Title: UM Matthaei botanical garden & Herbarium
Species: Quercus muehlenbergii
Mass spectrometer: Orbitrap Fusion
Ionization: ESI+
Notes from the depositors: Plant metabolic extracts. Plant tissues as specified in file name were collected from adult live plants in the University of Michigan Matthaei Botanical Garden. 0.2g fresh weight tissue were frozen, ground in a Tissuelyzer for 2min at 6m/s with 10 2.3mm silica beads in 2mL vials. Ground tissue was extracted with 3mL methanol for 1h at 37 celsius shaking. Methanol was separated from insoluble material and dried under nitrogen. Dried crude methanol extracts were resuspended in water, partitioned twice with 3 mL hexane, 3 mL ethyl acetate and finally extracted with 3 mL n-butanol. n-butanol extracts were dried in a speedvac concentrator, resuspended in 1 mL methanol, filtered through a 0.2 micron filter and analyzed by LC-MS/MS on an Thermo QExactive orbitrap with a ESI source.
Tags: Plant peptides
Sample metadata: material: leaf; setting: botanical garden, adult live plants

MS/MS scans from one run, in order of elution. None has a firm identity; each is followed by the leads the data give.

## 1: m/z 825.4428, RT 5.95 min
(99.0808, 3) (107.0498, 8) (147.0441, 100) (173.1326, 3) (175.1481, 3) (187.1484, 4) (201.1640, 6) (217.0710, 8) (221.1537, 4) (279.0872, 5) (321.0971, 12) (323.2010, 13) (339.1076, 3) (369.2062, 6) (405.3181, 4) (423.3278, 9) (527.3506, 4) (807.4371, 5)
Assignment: Likely formula C46H64O13 ([M+H]+, ion C46H65O13+). Confidence 0.78.
Assigned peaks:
- 423.3278 C29H43O2+
- 369.2062 C23H29O4+
- 323.2010 C22H27O2+
- 321.0971 C16H17O7+
- 279.0872 C14H15O6+
- 217.0710 C9H13O6+
- 201.1640 C15H21+
- 187.1484 C14H19+
- 147.0441 C9H7O2+
- 107.0498 C7H7O+

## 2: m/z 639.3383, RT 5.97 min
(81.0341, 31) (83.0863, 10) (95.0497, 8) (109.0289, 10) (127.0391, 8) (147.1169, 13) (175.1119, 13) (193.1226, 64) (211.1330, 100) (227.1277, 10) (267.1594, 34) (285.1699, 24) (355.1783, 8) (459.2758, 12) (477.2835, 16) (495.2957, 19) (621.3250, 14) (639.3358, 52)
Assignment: Losses from the precursor: C6H12O6 to 459.2758. Candidate ion formulas, none certain: C33H51O12+ (score 0.87, explains 97%). If right, neutral C33H50O12, [M+H]+. Assuming C33H51O12+: fragment formulas: 621.3250 C33H49O11+, 495.2957 C27H43O8+, 477.2835 C27H41O7+, 459.2758 C27H39O6+, 285.1699 C15H25O5+, 267.1594 C15H23O4+, 227.1277 C12H19O4+, 211.1330 C12H19O3+, 193.1226 C12H17O2+, 175.1119 C12H15O+, 147.1169 C11H15+, 127.0391 C6H7O3+, 109.0289 C6H5O2+, 95.0497 C6H7O+, 83.0863 C6H11+, 81.0341 C5H5O+.

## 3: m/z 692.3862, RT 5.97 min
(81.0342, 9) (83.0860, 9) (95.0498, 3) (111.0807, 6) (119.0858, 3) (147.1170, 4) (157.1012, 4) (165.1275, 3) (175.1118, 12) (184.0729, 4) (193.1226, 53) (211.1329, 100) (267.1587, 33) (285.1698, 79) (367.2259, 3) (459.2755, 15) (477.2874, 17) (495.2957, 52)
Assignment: Likely the lipid MGDG 24:4;O4 (C33H54O14, [M+NH4]+). Confidence 0.80.
Assigned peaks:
- 495.2957 C27H43O8+ loss of C6H15NO6
- 285.1698 C15H25O5+
- 267.1587 C15H23O4+
- 211.1329 C12H19O3+
- 193.1226 C12H17O2+
- 175.1118 C12H15O+
- 157.1012 C12H13+
- 111.0807 C7H11O+
- 83.0860 C6H11+
- 81.0342 C5H5O+

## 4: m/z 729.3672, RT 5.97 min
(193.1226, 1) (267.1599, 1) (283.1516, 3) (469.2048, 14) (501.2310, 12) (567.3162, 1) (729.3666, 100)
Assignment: Candidate ion formulas, none certain: C34H58NaO15+ (score 0.55, explains 100%). If right, neutral C34H58O15, [M+Na]+. Assuming C34H58NaO15+: main product ions: 501.2310 C22H38NaO11+, 469.2048 C21H34NaO10+, 283.1516 C13H24NaO5+, 267.1599 C15H23O4+, 193.1226 C12H17O2+.

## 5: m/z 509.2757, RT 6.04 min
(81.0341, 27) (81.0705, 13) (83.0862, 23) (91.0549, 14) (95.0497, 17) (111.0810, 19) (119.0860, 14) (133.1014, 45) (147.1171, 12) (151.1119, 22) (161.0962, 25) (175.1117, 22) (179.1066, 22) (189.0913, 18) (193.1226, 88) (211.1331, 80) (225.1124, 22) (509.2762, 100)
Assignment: Ion formula probably C27H41O9+. Confidence 0.79.
Assigned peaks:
- 509.2762 precursor
- 225.1124 C12H17O4+
- 211.1331 C12H19O3+
- 193.1226 C12H17O2+
- 189.0913 C12H13O2+
- 179.1066 C11H15O2+
- 175.1117 C12H15O+
- 161.0962 C11H13O+
- 151.1119 C10H15O+
- 147.1171 C11H15+
- 133.1014 C10H13+
- 119.0860 C9H11+
- 111.0810 C7H11O+
- 95.0497 C6H7O+
- 91.0549 C7H7+
- 83.0862 C6H11+
- 81.0705 C6H9+
- 81.0341 C5H5O+

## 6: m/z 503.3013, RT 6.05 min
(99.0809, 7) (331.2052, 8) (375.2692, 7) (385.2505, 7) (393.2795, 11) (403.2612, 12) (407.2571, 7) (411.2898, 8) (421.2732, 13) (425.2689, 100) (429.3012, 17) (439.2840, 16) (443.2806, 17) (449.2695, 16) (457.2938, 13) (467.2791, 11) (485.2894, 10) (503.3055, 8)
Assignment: Ion formula probably C29H43O7+. Confidence 0.77.
Assigned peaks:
- 503.3055 precursor
- 485.2894 C29H41O6+ loss of H2O
- 467.2791 C29H39O5+ loss of 2 H2O
- 457.2938 C28H41O5+ loss of CH2O2
- 449.2695 C29H37O4+ loss of 3 H2O
- 443.2806 C27H39O5+ loss of C2H4O2
- 439.2840 C28H39O4+ loss of CH2O2 + H2O
- 429.3012 C27H41O4+ loss of C2H2O3
- 425.2689 C27H37O4+ loss of C2H6O3
- 421.2732 C28H37O3+ loss of CH6O4
- 411.2898 C27H39O3+ loss of C2H4O4
- 407.2571 C27H35O3+ loss of C2H8O4
- 393.2795 C27H37O2+ loss of C2H6O5
- 375.2692 C27H35O+ loss of C2H8O6
- 99.0809 C6H11O+

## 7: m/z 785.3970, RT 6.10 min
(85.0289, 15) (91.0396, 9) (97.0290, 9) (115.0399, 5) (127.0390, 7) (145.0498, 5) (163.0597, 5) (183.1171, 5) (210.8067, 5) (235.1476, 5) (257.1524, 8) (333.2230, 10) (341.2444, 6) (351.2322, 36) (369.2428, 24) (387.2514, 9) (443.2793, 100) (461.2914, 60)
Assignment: Ion formula probably C39H61O16+. Likely class: Steroids and steroid derivatives. Confidence 0.82.
Assigned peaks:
- 461.2914 C27H41O6+
- 443.2793 C27H39O5+
- 369.2428 C24H33O3+
- 351.2322 C24H31O2+
- 333.2230 C24H29O+
- 235.1476 C18H19+
- 183.1171 C14H15+
- 163.0597 C6H11O5+
- 145.0498 C6H9O4+
- 127.0390 C6H7O3+
- 115.0399 C5H7O3+
- 97.0290 C5H5O2+
- 91.0396 C3H7O3+
- 85.0289 C4H5O2+

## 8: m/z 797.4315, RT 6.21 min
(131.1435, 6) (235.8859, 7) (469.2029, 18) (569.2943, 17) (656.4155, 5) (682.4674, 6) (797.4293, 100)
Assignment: Ion formula probably C41H65O15+. This scan alone may not settle the call.

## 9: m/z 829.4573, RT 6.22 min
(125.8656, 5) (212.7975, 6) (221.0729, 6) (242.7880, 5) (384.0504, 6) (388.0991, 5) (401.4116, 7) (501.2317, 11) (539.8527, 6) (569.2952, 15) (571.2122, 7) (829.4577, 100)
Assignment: Ion formula C42H69O16+; adduct and structure open. This scan alone may not settle the call.

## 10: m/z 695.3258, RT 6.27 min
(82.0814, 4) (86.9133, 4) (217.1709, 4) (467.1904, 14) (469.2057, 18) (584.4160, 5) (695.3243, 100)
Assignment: Likely formula C33H52O14 ([M+Na]+, ion C33H52NaO14+). Another ion of the same compound would help confirm this. Confidence 0.81.

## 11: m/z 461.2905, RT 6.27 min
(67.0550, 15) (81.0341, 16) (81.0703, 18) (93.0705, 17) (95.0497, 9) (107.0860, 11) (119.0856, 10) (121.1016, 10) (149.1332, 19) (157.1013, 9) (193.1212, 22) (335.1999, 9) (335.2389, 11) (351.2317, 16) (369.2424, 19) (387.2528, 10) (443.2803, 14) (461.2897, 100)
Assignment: Ion formula probably C27H41O6+. Confidence 0.81.
Assigned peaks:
- 461.2897 precursor
- 443.2803 C27H39O5+ loss of H2O
- 387.2528 C24H35O4+ loss of C3H6O2
- 369.2424 C24H33O3+ loss of C3H8O3
- 351.2317 C24H31O2+ loss of C3H10O4
- 335.2389 C24H31O+ loss of C3H10O5
- 157.1013 C12H13+
- 149.1332 C11H17+
- 121.1016 C9H13+
- 119.0856 C9H11+
- 107.0860 C8H11+
- 95.0497 C6H7O+
- 93.0705 C7H9+
- 81.0703 C6H9+
- 81.0341 C5H5O+
- 67.0550 C5H7+

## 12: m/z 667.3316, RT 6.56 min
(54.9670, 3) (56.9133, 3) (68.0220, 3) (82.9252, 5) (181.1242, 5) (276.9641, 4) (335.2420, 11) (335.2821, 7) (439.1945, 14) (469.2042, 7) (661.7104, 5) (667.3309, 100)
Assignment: Ion formula probably C32H52NaO13+. This scan alone may not settle the call.

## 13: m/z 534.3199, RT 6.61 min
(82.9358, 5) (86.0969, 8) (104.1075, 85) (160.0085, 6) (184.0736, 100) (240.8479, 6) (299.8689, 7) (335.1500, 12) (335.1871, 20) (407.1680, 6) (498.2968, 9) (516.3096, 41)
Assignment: Likely the lipid PC 18:2 (C26H48NO8P, [M+H]+). Confidence 0.85.
Assigned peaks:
- 516.3096 C26H47NO7P+ loss of H2O
- 498.2968 C26H45NO6P+ loss of 2 H2O
- 184.0736 C5H15NO4P+
- 104.1075 C5H14NO+
- 86.0969 C5H12N+

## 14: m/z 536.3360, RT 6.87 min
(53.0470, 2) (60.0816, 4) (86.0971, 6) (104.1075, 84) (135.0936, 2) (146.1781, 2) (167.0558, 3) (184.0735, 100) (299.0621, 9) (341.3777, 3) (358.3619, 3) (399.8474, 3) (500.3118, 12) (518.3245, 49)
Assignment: A weak lead: LPC 18:2;O, C26H50NO8P, [M+H]+. Confidence 0.93.
Assigned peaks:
- 518.3245 C26H49NO7P+ loss of H2O
- 500.3118 C26H47NO6P+ loss of 2 H2O
- 184.0735 C5H15NO4P+
- 104.1075 C5H14NO+
- 86.0971 C5H12N+

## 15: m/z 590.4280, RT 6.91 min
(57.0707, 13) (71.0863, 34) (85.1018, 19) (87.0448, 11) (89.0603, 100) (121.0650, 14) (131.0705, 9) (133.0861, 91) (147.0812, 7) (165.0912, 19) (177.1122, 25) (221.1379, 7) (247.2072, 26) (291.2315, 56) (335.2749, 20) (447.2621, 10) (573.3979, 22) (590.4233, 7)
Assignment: Tentatively CCCCCCCCCc1ccc(OCCOCCOCCOCCOCCOCCOCCOCCO)cc1 or a related isomer (C31H56O9, [M+NH4]+). Likely class: Phenol ethers. Confidence 0.53.
Assigned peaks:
- 590.4233 precursor
- 573.3979 C31H57O9+ loss of NH3
- 291.2315 C19H31O2+
- 247.2072 C17H27O+
- 165.0912 C10H13O2+
- 147.0812 C10H11O+
- 131.0705 C6H11O3+
- 121.0650 C8H9O+
- 87.0448 C4H7O2+
- 85.1018 C6H13+
- 71.0863 C5H11+
- 57.0707 C4H9+
Structure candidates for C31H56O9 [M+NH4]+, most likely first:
- CCCCCCCCCc1ccc(OCCOCCOCCOCCOCCOCCOCCOCCO)cc1 0.42
- CCCCCCC(C)(C)c1ccc(OCCOCCOCCOCCOCCOCCOCCOCCO)cc1 0.07
- CCC(C)CCC(CC)c1ccc(OCCOCCOCCOCCOCCOCCOCCOCCO)cc1 0.03
- something else 0.48

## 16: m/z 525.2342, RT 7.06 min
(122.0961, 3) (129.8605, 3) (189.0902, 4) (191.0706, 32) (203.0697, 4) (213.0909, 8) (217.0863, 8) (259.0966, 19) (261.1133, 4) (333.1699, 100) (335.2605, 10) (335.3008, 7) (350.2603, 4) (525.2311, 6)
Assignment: Ion formula probably C26H37O11+. Confidence 0.81.
Assigned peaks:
- 525.2311 precursor
- 333.1699 C19H25O5+ loss of C7H12O6
- 261.1133 C15H17O4+
- 259.0966 C15H15O4+
- 217.0863 C13H13O3+
- 213.0909 C14H13O2+
- 203.0697 C12H11O3+
- 191.0706 C11H11O3+

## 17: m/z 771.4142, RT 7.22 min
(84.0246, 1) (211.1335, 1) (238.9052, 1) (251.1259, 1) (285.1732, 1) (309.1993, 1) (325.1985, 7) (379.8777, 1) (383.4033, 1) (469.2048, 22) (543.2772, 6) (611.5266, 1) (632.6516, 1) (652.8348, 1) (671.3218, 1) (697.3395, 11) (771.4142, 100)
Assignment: Likely formula C37H64O15 ([M+Na]+, ion C37H64NaO15+). Confidence 0.75.
Assigned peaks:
- 771.4142 precursor
- 697.3395 C33H54NaO14+ loss of C4H10O
- 543.2772 C25H44NaO11+
- 469.2048 C21H34NaO10+
- 325.1985 C16H30NaO5+
- 251.1259 C12H20NaO4+
- 211.1335 C12H19O3+

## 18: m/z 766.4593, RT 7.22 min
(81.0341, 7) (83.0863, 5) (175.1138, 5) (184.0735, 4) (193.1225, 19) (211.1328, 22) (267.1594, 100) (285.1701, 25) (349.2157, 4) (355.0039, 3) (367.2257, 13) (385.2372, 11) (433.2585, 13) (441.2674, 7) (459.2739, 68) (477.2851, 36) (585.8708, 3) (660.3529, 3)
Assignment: Likely formula C37H64O15 ([M+NH4]+, ion C37H68NO15+). Another ion of the same compound would help confirm this. Confidence 0.72.
Assigned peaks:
- 385.2372 C24H33O4+
- 367.2257 C24H31O3+
- 349.2157 C24H29O2+
- 285.1701 C15H25O5+
- 267.1594 C15H23O4+
- 211.1328 C12H19O3+
- 193.1225 C12H17O2+
- 83.0863 C6H11+
- 81.0341 C5H5O+

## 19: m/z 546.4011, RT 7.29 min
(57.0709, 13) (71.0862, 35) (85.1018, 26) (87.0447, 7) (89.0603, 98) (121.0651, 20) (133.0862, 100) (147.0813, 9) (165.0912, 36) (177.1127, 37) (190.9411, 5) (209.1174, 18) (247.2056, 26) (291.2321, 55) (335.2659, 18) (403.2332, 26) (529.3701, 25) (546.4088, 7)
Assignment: Tentatively CCCCCCCCCc1ccc(OCCOCCOCCOCCOCCOCCOCCO)cc1 or a related isomer (C29H52O8, [M+NH4]+). Likely class: Benzene and substituted derivatives. Confidence 0.52.
Assigned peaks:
- 403.2332 C20H35O8+ loss of C9H21N
- 291.2321 C19H31O2+
- 247.2056 C17H27O+
- 209.1174 C12H17O3+
- 165.0912 C10H13O2+
- 147.0813 C10H11O+
- 121.0651 C8H9O+
- 87.0447 C4H7O2+
- 85.1018 C6H13+
- 71.0862 C5H11+
- 57.0709 C4H9+
Structure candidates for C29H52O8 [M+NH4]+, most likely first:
- CCCCCCCCCc1ccc(OCCOCCOCCOCCOCCOCCOCCO)cc1 0.22
- CCCCCCC(C)(C)c1ccc(OCCOCCOCCOCCOCCOCCOCCO)cc1 0.18
- something else 0.60

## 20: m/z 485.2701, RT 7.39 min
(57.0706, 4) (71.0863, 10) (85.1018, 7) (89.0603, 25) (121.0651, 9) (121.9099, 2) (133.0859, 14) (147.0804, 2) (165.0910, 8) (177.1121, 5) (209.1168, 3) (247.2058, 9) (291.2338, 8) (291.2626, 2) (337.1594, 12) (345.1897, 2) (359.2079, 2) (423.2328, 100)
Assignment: Low-mass fragments fit 121.0651 C8H9O+, 89.0603 C4H9O2+, 85.1018 C6H13+, 71.0863 C5H11+. Candidate ion formulas, none certain: C20H41N2O11+ (score 0.41, explains 95%).

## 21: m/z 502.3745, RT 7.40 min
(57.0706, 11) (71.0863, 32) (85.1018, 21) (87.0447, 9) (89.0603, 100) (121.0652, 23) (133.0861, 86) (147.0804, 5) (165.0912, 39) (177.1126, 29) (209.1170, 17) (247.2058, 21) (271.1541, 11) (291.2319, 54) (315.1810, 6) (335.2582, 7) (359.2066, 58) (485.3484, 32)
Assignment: Tentatively CCCCCCCCCc1ccc(OCCOCCOCCOCCOCCOCCO)cc1 or a related isomer (C27H48O7, [M+NH4]+). Likely class: Benzene and substituted derivatives. Confidence 0.51.
Assigned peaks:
- 485.3484 C27H49O7+ loss of NH3
- 359.2066 C18H31O7+ loss of C9H21N
- 315.1810 C16H27O6+ loss of C11H25NO
- 271.1541 C14H23O5+
- 247.2058 C17H27O+
- 209.1170 C12H17O3+
- 165.0912 C10H13O2+
- 147.0804 C10H11O+
- 121.0652 C8H9O+
- 87.0447 C4H7O2+
- 85.1018 C6H13+
- 71.0863 C5H11+
- 57.0706 C4H9+
Structure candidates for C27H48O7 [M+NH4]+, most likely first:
- CCCCCCC(C)(C)c1ccc(OCCOCCOCCOCCOCCOCCO)cc1 0.21
- CCCCCCCCCc1ccc(OCCOCCOCCOCCOCCOCCO)cc1 0.14
- something else 0.65

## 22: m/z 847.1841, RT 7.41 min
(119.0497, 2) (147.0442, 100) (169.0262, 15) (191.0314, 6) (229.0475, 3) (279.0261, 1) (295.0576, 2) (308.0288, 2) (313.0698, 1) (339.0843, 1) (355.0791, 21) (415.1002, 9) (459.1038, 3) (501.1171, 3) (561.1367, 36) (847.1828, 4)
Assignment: Tentatively CC(=O)OC1C(COC(=O)C=Cc2ccc(O)cc2)OC(Oc2c(-c3ccc(O)cc3)oc3cc(O)cc(O)c3c2=O)C(OC(=O)C=Cc2ccc(O)cc2)C1OC(C)=O or a related isomer (C43H36O17, [M+Na]+). Likely class: Flavonoids. Confidence 0.53.
Assigned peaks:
- 847.1828 precursor
- 415.1002 C19H20NaO9+
- 355.0791 C17H16NaO7+
- 191.0314 C8H8NaO4+
- 169.0262 C9H6NaO2+
- 147.0442 C9H7O2+
Structure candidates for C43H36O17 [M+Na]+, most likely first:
- CC(=O)OC1C(COC(=O)C=Cc2ccc(O)cc2)OC(Oc2c(-c3ccc(O)cc3)oc3cc(O)cc(O)c3c2=O)C(OC(=O)C=Cc2ccc(O)cc2)C1OC(C)=O 0.31
- CC(=O)OC1C(Oc2c(-c3ccc(O)cc3)oc3cc(O)cc(O)c3c2=O)OC(COC(=O)C=Cc2ccc(O)cc2)C(OC(=O)C=Cc2ccc(O)cc2)C1OC(C)=O 0.25
- CC(=O)OCC1OC(Oc2c(-c3ccc(O)cc3)oc3cc(O)cc(O)c3c2=O)C(OC(=O)C=Cc2ccc(O)cc2)C(OC(C)=O)C1OC(=O)C=Cc1ccc(O)cc1 0.10
- something else 0.34

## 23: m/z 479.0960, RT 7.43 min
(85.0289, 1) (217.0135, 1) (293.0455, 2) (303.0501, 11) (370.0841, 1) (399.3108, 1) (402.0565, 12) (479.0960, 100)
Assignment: Ion formula probably C23H20NaO10+. Another ion of the same compound would help confirm this. Confidence 0.55.
Assigned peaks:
- 479.0960 precursor
- 402.0565 C17H15NaO10+•
- 303.0501 C15H11O7+ loss of C8H9NaO3
- 293.0455 C17H9O5+ loss of C6H11NaO5
- 85.0289 C4H5O2+

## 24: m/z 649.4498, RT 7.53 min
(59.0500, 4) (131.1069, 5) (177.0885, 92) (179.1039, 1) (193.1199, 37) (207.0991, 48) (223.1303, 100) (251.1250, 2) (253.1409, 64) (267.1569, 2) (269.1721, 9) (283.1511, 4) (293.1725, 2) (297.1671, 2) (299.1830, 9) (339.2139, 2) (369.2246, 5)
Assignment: Ion formula probably C32H66NaO11+. Another ion of the same compound would help confirm this. Confidence 0.63.
Assigned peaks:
- 299.1830 C14H28NaO5+
- 269.1721 C13H26NaO4+
- 131.1069 C7H15O2+

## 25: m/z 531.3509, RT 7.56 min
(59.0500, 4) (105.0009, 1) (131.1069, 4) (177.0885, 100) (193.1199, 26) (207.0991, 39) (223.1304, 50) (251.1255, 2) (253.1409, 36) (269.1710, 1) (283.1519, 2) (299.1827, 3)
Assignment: Candidate ion formulas, none certain: C26H52NaO9+ (score 0.48, explains 95%).
